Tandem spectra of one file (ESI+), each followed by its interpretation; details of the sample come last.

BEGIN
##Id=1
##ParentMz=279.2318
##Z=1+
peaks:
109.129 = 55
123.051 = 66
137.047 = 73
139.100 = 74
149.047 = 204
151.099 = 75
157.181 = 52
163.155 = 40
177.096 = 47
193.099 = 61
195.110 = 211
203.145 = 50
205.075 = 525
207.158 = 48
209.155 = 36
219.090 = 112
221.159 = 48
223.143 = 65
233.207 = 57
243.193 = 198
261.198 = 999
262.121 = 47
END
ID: Ion formula C18H31O2+; adduct and structure open. A better scan would help confirm this. Much of the strong signal is not assigned to this ion. tR 11.6 min.

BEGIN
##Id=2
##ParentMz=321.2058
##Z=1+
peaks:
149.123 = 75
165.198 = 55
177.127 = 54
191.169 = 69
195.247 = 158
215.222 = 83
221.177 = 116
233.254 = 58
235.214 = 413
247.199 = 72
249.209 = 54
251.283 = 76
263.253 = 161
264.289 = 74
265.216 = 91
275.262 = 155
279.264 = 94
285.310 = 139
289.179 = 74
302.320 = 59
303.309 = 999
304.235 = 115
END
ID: Ion formula probably C19H29O4+. A better scan would help confirm this. Much of the strong signal is not assigned to this ion. tR 11.6 min.

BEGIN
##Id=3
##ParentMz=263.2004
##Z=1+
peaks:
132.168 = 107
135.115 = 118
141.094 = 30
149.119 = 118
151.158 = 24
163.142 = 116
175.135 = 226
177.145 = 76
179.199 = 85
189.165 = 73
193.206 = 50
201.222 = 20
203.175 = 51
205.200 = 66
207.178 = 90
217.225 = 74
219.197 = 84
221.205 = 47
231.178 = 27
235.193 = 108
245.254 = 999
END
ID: Ion formula probably C17H27O2+. A better scan would help confirm this. Much of the strong signal is not assigned to this ion. tR 11.7 min.

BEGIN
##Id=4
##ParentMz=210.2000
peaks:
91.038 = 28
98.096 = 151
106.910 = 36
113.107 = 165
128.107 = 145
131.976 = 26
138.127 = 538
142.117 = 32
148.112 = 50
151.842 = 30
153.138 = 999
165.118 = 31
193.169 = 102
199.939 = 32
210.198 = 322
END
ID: Unassigned. tR 11.8 min.

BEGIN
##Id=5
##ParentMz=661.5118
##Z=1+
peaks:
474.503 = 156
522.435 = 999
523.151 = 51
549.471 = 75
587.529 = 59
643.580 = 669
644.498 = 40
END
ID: Reads as inorganic or metal-containing ion. A better scan would help confirm this. tR 11.8 min.

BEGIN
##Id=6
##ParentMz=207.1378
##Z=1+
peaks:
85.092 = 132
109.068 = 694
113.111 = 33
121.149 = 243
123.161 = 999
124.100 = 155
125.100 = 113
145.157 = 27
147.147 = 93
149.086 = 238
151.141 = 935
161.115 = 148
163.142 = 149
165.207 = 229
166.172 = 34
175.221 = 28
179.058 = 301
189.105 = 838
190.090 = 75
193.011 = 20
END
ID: Ion formula probably C13H19O2+. A better scan would help confirm this. Much of the strong signal is not assigned to this ion. tR 11.9 min.

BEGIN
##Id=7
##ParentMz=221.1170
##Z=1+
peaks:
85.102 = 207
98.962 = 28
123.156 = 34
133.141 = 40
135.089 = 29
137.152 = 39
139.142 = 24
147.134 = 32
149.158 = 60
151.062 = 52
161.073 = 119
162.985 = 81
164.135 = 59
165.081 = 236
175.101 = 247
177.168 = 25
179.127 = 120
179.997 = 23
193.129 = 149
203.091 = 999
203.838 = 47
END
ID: Ion formula C13H17O3+; adduct and structure open. A better scan would help confirm this. Much of the strong signal is not assigned to this ion. tR 11.9 min.

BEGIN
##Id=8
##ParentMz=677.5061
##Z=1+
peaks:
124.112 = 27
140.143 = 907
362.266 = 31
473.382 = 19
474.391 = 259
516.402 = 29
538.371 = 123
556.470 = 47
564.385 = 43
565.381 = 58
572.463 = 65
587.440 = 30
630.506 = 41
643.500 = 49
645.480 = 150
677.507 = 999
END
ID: Precursor loses CH4O to 645.480. By mass alone: 140.143 C9H18N+. tR 12.0 min.

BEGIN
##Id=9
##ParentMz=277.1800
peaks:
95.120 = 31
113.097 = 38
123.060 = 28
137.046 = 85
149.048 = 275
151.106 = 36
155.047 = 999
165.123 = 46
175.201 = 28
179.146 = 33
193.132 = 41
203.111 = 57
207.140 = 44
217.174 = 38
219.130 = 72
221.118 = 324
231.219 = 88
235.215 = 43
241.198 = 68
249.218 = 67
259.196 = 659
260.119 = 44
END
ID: Ion formula C17H25O3+; adduct and structure open. A better scan would help confirm this. Much of the strong signal is not assigned to this ion. tR 12.0 min.

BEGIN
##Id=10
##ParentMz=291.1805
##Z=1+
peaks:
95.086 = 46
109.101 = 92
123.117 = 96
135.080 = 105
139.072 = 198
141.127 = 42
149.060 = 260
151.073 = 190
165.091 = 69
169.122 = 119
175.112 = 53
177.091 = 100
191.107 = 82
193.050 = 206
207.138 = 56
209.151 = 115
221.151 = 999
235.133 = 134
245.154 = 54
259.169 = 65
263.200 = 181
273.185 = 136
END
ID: By mass alone: 123.117 C9H15+, 109.101 C8H13+. tR 12.1 min.

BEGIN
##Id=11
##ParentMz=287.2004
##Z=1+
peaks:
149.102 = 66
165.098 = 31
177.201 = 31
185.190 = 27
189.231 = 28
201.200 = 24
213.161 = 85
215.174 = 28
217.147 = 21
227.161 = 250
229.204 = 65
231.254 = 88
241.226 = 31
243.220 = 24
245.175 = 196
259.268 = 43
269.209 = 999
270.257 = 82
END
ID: Ion formula C19H27O2+; adduct and structure open. A better scan would help confirm this. Much of the strong signal is not assigned to this ion. tR 12.1 min.

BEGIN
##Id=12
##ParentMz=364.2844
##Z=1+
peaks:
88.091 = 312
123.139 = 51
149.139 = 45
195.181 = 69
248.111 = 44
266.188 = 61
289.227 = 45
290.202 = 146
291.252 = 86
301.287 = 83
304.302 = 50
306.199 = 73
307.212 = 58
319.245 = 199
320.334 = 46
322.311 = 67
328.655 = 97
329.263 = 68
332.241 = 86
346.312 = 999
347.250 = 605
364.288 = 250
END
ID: Ion formula probably C22H38NO3+. Much of the strong signal is not assigned to this ion. tR 12.2 min.

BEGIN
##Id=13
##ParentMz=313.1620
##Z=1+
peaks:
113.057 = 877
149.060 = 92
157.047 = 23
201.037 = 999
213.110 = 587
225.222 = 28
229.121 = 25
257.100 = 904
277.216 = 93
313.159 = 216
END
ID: C14H26NaO6+; most likely C14H26O6 as [M+Na]+. No structure assigned. tR 12.3 min.
Ranked candidates for C14H26O6 [M+Na]+: CC(C)(C)OC(=O)OCCCCOC(=O)OC(C)(C)C (in silico) 14%; none of these 86%
Assigned peaks: m/z 113.057 C4H10NaO2+; m/z 149.060 C9H9O2+; m/z 201.037 C6H10NaO6+; m/z 213.110 C9H18NaO4+; m/z 257.100 C10H18NaO6+; m/z 313.159 C14H26NaO6+ precursor

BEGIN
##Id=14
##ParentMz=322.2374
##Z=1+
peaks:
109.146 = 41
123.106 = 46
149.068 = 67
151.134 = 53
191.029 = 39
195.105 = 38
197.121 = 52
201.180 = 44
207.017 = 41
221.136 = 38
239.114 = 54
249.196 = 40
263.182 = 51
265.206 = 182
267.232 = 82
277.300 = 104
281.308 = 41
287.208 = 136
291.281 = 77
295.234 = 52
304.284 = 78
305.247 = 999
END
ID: Ion formula probably C19H32NO3+. Much of the strong signal is not assigned to this ion. tR 12.3 min.

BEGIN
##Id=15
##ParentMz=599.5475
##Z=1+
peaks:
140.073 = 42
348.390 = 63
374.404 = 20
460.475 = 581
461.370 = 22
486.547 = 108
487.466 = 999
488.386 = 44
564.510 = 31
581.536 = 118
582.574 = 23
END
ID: Ion formula probably C35H67N8+. A better scan would help confirm this. tR 12.4 min.

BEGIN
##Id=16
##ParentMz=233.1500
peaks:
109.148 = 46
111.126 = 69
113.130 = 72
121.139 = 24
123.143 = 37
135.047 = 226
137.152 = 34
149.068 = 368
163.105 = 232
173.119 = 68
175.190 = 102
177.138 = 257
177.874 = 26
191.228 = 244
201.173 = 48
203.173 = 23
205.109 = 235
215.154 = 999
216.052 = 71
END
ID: Ion formula probably C13H22NaO2+. This ion alone may not settle the call. Much of the strong signal is not assigned to this ion. tR 12.4 min.

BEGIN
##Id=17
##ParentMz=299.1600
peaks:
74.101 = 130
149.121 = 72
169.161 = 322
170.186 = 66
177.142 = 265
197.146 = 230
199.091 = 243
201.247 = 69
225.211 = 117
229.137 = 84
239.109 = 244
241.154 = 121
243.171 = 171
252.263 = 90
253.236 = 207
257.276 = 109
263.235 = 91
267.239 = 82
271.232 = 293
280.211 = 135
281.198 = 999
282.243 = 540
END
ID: Ion formula probably C17H24NaO3+. This ion alone may not settle the call. Much of the strong signal is not assigned to this ion. tR 12.4 min.

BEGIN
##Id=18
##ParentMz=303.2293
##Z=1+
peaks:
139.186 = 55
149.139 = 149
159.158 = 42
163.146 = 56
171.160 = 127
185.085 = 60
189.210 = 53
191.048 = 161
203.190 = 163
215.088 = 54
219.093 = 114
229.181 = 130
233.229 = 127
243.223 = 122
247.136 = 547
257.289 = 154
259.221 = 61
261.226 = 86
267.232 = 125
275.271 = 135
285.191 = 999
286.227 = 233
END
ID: Ion formula probably C18H32NaO2+. This ion alone may not settle the call. Much of the strong signal is not assigned to this ion. tR 12.5 min.

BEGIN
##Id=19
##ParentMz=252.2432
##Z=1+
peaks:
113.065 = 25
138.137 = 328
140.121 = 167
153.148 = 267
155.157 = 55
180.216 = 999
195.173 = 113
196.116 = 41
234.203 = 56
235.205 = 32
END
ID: Ion formula C15H30N3+; adduct and structure open. A better scan would help confirm this. Much of the strong signal is not assigned to this ion. tR 12.5 min.

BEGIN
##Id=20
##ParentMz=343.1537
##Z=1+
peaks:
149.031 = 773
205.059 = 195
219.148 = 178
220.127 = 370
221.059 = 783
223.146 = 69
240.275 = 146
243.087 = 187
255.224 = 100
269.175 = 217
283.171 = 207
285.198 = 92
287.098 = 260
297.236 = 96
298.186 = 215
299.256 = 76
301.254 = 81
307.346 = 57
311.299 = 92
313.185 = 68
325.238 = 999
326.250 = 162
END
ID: Ion formula probably C20H23O5+. A better scan would help confirm this. Much of the strong signal is not assigned to this ion. tR 12.5 min.

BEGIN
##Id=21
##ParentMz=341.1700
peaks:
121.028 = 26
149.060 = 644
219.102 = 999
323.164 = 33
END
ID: Ion formula probably C16H25N2O6+. tR 12.6 min.
Assigned peaks: m/z 149.060 C9H9O2+; m/z 219.102 C13H15O3+

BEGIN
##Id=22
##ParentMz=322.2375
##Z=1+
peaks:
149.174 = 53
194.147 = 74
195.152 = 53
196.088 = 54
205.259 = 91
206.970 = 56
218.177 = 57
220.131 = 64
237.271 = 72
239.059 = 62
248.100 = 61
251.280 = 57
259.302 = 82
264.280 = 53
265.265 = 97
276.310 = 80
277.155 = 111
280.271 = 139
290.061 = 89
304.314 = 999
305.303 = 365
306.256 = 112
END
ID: Ion formula probably C19H32NO3+. Much of the strong signal is not assigned to this ion. tR 12.7 min.

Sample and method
Source: Homo sapiens
Instrument: LTQ Orbitrap Velos
Study design: Lipidomics of primary human airway epithelial cells infected with icMERS-CoV or mock-infected, sampled over a 0-48 h time course. The study asks how the host lipid profile changes during coronavirus infection.
This injection: material: primary human airway epithelial cells; time: 0 h; treatment: icMERS-CoV infection; method: lipidomics LC-MS/MS positive mode, HSS T3 column, LTQ Orbitrap Velos
Study: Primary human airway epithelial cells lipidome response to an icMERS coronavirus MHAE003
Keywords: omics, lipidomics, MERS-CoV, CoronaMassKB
